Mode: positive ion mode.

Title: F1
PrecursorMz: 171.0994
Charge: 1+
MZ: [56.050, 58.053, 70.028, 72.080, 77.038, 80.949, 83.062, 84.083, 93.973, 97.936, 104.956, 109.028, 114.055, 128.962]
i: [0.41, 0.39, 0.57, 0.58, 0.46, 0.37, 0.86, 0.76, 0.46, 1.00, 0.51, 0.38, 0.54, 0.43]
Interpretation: Fragments with one fitting formula: 114.055 C5H8NO2+. Formula: undetermined. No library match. Observed at 218 s.

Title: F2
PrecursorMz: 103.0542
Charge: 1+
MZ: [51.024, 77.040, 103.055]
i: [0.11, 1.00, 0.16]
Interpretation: Best ion formula, uncertain: C8H7+. This ion alone may not settle the call. Observed at 187 s.

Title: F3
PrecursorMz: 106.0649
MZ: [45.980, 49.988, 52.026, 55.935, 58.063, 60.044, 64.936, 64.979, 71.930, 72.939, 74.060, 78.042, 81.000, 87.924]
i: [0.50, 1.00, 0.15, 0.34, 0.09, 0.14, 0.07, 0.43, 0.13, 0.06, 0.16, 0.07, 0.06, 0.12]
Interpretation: Formula: undetermined. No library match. Observed at 204 s.

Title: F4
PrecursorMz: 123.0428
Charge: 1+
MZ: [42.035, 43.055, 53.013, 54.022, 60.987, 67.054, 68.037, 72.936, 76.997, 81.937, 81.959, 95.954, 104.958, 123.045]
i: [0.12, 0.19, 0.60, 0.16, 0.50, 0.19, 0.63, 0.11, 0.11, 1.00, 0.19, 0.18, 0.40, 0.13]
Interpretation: Fragments with one fitting formula: 67.054 C5H7+, 53.013 C2HN2+, 43.055 C3H7+. Formula: undetermined. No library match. Observed at 224 s.

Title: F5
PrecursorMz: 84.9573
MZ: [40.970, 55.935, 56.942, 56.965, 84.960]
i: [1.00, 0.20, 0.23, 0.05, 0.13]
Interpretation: Reads as inorganic or metal-containing ion. Observed at 221 s.

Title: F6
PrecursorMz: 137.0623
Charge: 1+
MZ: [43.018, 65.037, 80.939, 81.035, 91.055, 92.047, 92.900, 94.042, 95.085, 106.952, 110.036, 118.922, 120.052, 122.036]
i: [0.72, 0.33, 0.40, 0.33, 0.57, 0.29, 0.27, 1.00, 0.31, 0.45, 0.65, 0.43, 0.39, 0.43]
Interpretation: Formula: undetermined. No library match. Observed at 201 s.

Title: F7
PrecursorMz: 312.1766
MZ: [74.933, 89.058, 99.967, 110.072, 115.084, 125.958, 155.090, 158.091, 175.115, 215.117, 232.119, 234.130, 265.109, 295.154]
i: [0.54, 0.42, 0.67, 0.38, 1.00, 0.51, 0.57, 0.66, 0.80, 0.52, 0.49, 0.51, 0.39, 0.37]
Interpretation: Precursor loses C6H6 to 234.130. Formula: undetermined. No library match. Observed at 189 s.

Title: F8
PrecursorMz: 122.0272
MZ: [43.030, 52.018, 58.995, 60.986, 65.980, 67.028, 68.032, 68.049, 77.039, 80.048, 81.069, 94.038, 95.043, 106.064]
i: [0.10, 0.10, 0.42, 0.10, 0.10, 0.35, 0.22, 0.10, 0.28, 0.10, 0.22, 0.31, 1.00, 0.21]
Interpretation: Best ion formula, uncertain: C3H8NO2S+. Observed at 206 s.

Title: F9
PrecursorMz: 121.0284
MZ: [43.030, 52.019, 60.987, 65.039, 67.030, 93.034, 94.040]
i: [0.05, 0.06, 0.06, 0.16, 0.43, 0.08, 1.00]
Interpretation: Best ion formula, uncertain: C7H5O2+. This spectrum alone may not be enough to confirm it. Observed at 209 s.

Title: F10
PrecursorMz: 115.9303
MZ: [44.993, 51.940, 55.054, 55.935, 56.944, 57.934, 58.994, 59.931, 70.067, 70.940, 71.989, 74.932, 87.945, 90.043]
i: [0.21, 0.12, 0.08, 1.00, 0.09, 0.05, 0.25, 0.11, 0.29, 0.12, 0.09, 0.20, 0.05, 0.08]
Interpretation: Reads as inorganic or metal-containing ion. Observed at 182 s.

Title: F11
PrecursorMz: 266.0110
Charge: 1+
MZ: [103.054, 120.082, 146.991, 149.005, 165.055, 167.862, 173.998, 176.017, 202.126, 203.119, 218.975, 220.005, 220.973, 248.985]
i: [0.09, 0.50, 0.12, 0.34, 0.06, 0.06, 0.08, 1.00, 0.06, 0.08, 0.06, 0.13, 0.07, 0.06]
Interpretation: C11H8NO5S+; most likely C11H7NO5S as [M+H]+. No structure assigned. Observed at 187 s.
Possible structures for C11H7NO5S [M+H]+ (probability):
O=C(O)c1cc(-c2c[nH]c(=O)cc2C(=O)O)cs1: 13%
O=C(O)c1c[nH]c(=O)c(-c2csc(C(=O)O)c2)c1: 10%
2-oxo-2-[(4-oxo-5H-1,2-benzothiazepin-5-yl)oxy]acetic acid, O=C(O)C(=O)OC1C(=O)C=NSc2ccccc21: 5%
none of these: 72%
Peaks:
103.054 = C8H7+
149.005 = C8H5OS+
176.017 = C9H6NOS+
220.005 = C10H6NO3S+

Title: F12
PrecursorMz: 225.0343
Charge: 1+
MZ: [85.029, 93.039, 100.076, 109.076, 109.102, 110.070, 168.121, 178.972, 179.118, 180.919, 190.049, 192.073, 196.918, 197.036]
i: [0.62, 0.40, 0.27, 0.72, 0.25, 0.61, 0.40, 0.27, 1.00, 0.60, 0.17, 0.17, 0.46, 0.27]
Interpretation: Fragments with one fitting formula: 85.029 C4H5O2+. Formula: undetermined. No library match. Observed at 225 s.

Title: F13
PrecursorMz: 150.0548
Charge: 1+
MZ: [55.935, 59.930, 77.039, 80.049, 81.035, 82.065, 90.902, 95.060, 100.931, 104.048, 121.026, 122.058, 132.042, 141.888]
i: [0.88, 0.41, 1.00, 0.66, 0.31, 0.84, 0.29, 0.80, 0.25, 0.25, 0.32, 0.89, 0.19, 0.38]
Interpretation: C8H8NO2+; most likely C8H7NO2 as [M+H]+. No structure assigned. Observed at 211 s.

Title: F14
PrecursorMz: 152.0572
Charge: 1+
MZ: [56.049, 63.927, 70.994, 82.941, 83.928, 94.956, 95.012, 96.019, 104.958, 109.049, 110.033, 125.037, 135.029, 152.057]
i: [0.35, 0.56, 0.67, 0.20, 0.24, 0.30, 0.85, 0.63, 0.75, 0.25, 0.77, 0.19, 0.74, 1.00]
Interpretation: The ion is C5H6N5O+. Much of the strong signal is not assigned to this ion. Observed at 197 s.

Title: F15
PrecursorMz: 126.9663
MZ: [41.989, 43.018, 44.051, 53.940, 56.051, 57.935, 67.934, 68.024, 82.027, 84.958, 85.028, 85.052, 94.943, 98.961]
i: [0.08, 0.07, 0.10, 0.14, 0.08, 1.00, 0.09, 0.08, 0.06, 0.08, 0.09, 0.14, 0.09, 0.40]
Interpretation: Reads as inorganic or metal-containing ion. Observed at 210 s.

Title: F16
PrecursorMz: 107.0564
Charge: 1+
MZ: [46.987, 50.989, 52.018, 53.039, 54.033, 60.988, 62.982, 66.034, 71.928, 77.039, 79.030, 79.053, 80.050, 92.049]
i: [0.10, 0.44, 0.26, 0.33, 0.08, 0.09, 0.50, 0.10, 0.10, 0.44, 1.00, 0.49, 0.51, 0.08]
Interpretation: Fragments with one fitting formula: 54.033 C3H4N+, 53.039 C4H5+. Formula: undetermined. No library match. Observed at 202 s.

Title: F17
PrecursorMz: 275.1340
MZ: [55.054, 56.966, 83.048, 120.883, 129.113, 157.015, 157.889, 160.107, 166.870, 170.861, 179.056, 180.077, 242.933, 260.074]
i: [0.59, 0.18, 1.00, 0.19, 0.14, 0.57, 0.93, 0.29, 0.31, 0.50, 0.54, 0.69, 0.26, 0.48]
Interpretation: Fragments with one fitting formula: 160.107 C6H14N3O2+, 55.054 C4H7+. Formula: undetermined. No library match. Observed at 226 s.

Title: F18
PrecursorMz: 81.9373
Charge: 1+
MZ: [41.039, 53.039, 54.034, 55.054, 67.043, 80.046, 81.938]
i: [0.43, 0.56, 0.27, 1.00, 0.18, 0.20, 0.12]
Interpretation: Formula: undetermined. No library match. Observed at 193 s.

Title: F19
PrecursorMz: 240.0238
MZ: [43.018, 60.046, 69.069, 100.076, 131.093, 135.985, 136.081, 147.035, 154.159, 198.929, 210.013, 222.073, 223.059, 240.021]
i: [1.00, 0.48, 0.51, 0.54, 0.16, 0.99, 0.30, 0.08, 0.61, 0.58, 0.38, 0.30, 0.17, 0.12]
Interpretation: Precursor loses CH2O to 210.013. Fragments with one fitting formula: 43.018 C2H3O+. Formula: undetermined. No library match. Observed at 224 s.

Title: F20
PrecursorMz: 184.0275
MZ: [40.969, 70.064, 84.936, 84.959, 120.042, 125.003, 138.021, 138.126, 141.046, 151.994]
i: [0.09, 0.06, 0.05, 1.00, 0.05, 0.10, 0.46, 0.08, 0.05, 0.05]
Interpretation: Precursor loses CH2O2 to 138.021. Formula: undetermined. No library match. Observed at 194 s.

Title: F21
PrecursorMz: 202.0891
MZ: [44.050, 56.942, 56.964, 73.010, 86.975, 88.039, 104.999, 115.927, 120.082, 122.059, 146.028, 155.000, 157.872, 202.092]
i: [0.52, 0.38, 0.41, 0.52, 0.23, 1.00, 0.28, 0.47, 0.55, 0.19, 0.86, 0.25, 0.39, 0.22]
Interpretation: Fragments with one fitting formula: 88.039 C3H6NO2+, 44.050 C2H6N+. Formula: undetermined. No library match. Observed at 207 s.

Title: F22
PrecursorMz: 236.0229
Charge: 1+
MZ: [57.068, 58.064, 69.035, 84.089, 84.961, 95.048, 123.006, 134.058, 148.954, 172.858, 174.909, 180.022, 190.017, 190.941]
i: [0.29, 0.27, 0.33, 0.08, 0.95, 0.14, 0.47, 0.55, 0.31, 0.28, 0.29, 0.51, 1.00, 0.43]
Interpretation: Precursor loses CH2O2 to 190.017. Fragments with one fitting formula: 69.035 C4H5O+, 58.064 C3H8N+. Formula: undetermined. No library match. Observed at 212 s.

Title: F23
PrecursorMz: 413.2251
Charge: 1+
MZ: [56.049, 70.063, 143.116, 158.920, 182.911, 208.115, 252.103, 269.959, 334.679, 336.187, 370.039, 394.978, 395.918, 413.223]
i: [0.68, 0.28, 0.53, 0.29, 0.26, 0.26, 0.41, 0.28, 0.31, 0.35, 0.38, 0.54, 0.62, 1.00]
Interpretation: Fragments with one fitting formula: 56.049 C3H6N+. Formula: undetermined. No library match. Observed at 191 s.

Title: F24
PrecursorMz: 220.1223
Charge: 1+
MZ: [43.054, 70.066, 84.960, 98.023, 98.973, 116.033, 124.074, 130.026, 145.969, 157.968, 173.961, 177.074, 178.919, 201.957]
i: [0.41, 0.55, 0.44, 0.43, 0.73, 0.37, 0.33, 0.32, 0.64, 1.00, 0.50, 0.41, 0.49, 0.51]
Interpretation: Fragments with one fitting formula: 70.066 C4H8N+, 43.054 C3H7+. Often a marker: 70.066 (proline immonium); isomers are possible. Formula: undetermined. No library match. Observed at 218 s.

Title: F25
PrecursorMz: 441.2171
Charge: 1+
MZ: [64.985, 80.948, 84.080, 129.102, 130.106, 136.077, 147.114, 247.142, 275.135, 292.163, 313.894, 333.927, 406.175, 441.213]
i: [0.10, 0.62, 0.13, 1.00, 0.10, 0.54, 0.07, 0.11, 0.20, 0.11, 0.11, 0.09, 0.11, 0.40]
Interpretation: Best ion formula, uncertain: C20H33N4O5S+. Observed at 223 s.
Possible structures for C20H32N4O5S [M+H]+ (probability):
Tyr-Lys-Met, CSCCC(NC(=O)C(CCCCN)NC(=O)C(N)Cc1ccc(O)cc1)C(=O)O: 19%
Lys-Tyr-Met, CSCCC(NC(=O)C(Cc1ccc(O)cc1)NC(=O)C(N)CCCCN)C(=O)O: 7%
Tyr-Met-Lys, CSCCC(NC(=O)C(N)Cc1ccc(O)cc1)C(=O)NC(CCCCN)C(=O)O: 7%
Met-Tyr-Lys, CSCCC(N)C(=O)NC(Cc1ccc(O)cc1)C(=O)NC(CCCCN)C(=O)O: 5%
Met-Lys-Tyr, CSCCC(N)C(=O)NC(CCCCN)C(=O)NC(Cc1ccc(O)cc1)C(=O)O: 5%
none of these: 57%
Peaks:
84.080 = C5H10N+
129.102 = C6H13N2O+
247.142 = C14H19N2O2+
275.135 = C10H19N4O5+
441.213 = C20H33N4O5S+ precursor

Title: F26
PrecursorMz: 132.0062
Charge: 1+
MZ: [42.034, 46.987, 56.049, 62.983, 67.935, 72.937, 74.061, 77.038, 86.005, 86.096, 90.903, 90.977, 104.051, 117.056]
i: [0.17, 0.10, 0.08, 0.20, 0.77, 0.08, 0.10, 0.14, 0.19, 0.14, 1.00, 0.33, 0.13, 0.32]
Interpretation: Formula: undetermined. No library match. Observed at 199 s.

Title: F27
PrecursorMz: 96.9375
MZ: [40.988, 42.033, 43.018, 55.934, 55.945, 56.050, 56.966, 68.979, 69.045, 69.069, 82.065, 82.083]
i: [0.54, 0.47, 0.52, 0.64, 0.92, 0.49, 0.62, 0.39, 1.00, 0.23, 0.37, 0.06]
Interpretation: Formula: undetermined. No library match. Observed at 215 s.

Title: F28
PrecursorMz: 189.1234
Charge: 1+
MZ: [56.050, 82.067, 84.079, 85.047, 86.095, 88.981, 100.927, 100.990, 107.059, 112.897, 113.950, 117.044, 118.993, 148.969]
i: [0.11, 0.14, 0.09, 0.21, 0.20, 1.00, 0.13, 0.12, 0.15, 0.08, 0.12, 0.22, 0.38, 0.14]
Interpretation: C8H17N2O3+; most likely C8H16N2O3 as [M+H]+. No structure assigned. Much of the strong signal is not assigned to this ion. Observed at 207 s.

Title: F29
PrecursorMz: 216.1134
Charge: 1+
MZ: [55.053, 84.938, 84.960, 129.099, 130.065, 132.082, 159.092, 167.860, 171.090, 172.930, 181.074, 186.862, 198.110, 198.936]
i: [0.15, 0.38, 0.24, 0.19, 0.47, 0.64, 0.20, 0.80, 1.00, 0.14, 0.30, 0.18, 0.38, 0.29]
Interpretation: Best ion formula, uncertain: C12H14N3O+. Observed at 200 s.

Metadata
Organism or sample type: Homo sapiens
Mass spectrometer: 6545 Q-TOF LC/MS
Study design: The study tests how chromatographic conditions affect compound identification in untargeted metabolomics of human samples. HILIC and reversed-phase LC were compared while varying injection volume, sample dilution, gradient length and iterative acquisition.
Dose: 5 uL injection
Method: reversed-phase LC
Title: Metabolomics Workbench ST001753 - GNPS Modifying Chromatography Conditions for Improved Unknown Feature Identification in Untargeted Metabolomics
